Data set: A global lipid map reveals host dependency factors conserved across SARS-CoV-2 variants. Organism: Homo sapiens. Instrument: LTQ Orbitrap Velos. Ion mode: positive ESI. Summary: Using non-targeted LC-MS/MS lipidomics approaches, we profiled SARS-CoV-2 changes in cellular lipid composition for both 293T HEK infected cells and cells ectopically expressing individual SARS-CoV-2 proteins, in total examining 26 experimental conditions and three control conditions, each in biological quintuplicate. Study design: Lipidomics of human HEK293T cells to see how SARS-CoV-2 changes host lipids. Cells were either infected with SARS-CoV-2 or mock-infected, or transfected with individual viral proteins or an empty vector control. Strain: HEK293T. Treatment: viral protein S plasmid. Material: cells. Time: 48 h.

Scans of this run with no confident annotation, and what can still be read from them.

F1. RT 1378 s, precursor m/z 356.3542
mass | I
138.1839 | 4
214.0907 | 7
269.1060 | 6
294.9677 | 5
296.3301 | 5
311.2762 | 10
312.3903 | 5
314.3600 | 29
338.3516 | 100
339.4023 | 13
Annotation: Composition C22H46NO2+; not identified further. Much of the strong signal is not assigned to this ion.

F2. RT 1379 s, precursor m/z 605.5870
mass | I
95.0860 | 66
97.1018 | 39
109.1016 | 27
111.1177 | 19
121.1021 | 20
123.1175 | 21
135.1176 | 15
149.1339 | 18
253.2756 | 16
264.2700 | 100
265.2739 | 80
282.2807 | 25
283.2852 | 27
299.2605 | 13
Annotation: Low-mass fragments fit 135.1176 C10H15+, 123.1175 C9H15+, 121.1021 C9H13+, 111.1177 C8H15+, 109.1016 C8H13+, 97.1018 C7H13+, 95.0860 C7H11+.

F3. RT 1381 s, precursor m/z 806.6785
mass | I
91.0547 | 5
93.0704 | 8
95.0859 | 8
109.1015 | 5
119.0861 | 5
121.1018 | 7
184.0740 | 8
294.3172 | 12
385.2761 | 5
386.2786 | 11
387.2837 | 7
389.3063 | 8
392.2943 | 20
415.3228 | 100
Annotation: Low-mass fragments fit 121.1018 C9H13+, 119.0861 C9H11+, 109.1015 C8H13+, 95.0859 C7H11+, 93.0704 C7H9+, 91.0547 C7H7+.

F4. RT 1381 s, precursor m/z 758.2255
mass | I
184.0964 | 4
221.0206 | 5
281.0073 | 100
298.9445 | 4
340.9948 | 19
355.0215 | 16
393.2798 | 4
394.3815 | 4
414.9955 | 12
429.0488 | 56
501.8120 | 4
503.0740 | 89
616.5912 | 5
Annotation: Likely siloxane background ion. This scan alone may not settle the call. Confidence 0.93.

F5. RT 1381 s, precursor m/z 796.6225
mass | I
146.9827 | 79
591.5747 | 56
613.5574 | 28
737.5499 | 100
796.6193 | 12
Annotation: Ion formula probably C44H88NNaO7P+. Confidence 0.80.
Peak formulas, by exact mass: 146.9827 C2H5NaO4P+; 591.5747 C39H75O3+; 737.5499 C41H79NaO7P+; 796.6193 C44H88NNaO7P+ precursor

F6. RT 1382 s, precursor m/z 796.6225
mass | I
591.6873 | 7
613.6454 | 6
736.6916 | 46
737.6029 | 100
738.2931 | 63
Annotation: Ion formula probably C44H88NNaO7P+. This scan alone may not settle the call. Much of the strong signal is not assigned to this ion.

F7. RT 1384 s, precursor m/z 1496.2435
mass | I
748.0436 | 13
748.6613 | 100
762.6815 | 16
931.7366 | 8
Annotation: Ion formula probably C84H173N2O14P2+. Another ion of the same compound would help confirm this. Much of the strong signal is not assigned to this ion.

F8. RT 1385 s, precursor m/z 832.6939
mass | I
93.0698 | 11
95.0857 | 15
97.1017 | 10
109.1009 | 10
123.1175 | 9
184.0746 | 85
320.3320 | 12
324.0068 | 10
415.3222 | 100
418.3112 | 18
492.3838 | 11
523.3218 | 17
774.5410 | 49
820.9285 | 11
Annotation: Low-mass fragments fit 123.1175 C9H15+, 97.1017 C7H13+, 95.0857 C7H11+.

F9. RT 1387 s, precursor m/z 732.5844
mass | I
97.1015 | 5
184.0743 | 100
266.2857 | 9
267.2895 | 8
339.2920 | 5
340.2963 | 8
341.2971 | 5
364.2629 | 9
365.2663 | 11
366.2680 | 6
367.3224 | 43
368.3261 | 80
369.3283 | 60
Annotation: Ion formula probably C41H81NO7P+. The selected precursor is its M+2 isotope peak.

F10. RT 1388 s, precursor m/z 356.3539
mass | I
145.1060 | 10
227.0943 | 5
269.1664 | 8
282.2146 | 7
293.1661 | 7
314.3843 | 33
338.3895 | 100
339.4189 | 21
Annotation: Ion formula probably C22H46NO2+. Much of the strong signal is not assigned to this ion.

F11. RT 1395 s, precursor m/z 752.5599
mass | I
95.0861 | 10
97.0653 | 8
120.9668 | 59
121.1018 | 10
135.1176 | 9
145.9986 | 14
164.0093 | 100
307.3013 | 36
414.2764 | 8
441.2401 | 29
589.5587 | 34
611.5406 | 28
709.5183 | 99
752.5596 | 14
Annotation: C41H80NNaO7P+; most likely C41H80NO7P as [M+Na]+. No structure assigned. This scan alone may not settle the call. Confidence 0.81.
Peak formulas, by exact mass: 95.0861 C7H11+; 97.0653 C6H9O+; 121.1018 C9H13+; 135.1176 C10H15+; 145.9986 C2H6NNaO3P+; 164.0093 C2H8NNaO4P+; 307.3013 C21H39O+; 414.2764 C20H42NNaO4P+; 441.2401 C21H39NaO6P+; 589.5587 C39H73O3+; 611.5406 C39H72NaO3+; 709.5183 C39H75NaO7P+; 752.5596 C41H80NNaO7P+ precursor

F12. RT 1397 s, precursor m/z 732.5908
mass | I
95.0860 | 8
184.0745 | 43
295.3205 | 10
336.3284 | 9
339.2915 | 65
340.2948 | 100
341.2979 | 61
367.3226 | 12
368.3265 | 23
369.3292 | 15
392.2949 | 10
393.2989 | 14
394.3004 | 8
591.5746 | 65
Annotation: Ion formula probably C41H83NO7P+. Confidence 0.81.
Peak formulas, by exact mass: 95.0860 C7H11+; 184.0745 C5H15NO4P+; 336.3284 C22H42NO+; 339.2915 C21H39O3+; 367.3226 C23H43O3+; 392.2949 C20H43NO4P+; 591.5746 C39H75O3+

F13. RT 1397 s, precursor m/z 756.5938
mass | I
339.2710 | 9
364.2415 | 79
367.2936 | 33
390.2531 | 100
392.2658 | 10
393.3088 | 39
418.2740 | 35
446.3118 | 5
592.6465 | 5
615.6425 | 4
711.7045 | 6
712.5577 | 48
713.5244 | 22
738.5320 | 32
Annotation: Ion formula probably C43H83NO7P+. This scan alone may not settle the call.

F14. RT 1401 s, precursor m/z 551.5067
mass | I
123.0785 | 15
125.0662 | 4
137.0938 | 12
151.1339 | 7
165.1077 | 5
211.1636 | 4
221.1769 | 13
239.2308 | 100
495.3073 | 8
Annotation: Composition C35H67O4+; not identified further. This scan alone may not settle the call. Much of the strong signal is not assigned to this ion.

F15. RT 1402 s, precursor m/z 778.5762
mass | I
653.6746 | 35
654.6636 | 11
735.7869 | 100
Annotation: Ion formula probably C43H82NNaO7P+. This scan alone may not settle the call. Much of the strong signal is not assigned to this ion.

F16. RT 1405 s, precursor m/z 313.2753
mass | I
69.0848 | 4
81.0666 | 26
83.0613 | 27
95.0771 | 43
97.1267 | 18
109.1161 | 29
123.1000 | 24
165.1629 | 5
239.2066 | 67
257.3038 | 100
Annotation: Ion formula probably C19H37O3+. This scan alone may not settle the call. Much of the strong signal is not assigned to this ion.

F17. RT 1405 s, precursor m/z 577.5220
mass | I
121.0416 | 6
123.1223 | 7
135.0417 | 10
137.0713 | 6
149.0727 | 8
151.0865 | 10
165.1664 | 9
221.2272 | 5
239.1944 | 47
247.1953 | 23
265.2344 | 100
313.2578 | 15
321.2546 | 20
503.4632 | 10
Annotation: Composition C37H69O4+; not identified further. This scan alone may not settle the call. Much of the strong signal is not assigned to this ion.

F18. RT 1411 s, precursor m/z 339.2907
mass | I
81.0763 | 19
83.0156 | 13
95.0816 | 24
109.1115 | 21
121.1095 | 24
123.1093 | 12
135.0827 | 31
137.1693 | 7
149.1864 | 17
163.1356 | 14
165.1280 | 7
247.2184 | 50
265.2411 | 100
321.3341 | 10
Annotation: Composition C21H39O3+; not identified further. This scan alone may not settle the call. Much of the strong signal is not assigned to this ion.

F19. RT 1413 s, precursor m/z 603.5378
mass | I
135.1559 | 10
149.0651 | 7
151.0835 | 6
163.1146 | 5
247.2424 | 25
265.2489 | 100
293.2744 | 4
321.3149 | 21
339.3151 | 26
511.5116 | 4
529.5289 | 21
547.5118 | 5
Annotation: Ion formula probably C39H71O4+. Much of the strong signal is not assigned to this ion.

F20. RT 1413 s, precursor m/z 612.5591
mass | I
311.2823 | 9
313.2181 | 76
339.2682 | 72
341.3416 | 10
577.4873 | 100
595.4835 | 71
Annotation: Ion formula probably C37H74NO5+. Much of the strong signal is not assigned to this ion.

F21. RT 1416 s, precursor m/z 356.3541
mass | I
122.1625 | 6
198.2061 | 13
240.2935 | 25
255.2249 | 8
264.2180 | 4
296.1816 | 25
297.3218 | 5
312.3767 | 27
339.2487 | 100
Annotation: Composition C22H46NO2+; not identified further. Much of the strong signal is not assigned to this ion.

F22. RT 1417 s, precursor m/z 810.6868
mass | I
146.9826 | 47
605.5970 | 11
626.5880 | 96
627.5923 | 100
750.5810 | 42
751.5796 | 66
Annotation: Ion formula probably C48H92NO8+.

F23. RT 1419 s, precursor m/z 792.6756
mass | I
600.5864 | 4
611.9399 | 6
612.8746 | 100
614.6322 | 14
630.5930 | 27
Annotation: Ion formula probably C48H90NO7+. This scan alone may not settle the call. Much of the strong signal is not assigned to this ion.

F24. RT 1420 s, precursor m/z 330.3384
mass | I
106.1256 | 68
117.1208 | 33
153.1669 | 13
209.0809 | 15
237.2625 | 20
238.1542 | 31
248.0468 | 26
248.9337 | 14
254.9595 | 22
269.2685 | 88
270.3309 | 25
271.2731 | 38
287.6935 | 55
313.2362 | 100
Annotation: Ion formula probably C20H44NO2+. Much of the strong signal is not assigned to this ion.

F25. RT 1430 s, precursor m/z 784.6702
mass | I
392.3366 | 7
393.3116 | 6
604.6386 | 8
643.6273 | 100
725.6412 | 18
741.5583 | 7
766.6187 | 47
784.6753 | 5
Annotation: Ion formula probably C46H90NO8+. This scan alone may not settle the call. Confidence 0.70.
Peak formulas, by exact mass: 643.6273 C40H83O5+; 784.6753 C46H90NO8+ precursor

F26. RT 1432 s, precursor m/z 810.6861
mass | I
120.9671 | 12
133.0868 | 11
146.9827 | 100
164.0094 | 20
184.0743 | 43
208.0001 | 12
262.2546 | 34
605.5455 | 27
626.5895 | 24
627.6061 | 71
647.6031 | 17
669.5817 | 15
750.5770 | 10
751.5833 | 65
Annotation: Low-mass fragments fit 133.0868 C6H13O3+.

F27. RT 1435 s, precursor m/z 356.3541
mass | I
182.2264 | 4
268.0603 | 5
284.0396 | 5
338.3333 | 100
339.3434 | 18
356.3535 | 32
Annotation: Ion formula probably C22H46NO2+. Much of the strong signal is not assigned to this ion.

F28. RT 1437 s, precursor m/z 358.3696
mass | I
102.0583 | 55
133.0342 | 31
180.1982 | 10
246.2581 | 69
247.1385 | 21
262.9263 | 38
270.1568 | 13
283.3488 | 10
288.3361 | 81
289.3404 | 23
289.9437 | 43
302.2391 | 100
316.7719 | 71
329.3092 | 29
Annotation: Ion formula probably C22H48NO2+.

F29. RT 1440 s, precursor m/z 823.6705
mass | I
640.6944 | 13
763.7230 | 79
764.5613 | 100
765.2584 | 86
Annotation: Composition C46H93N2NaO6P+; not identified further. This scan alone may not settle the call. Much of the strong signal is not assigned to this ion.
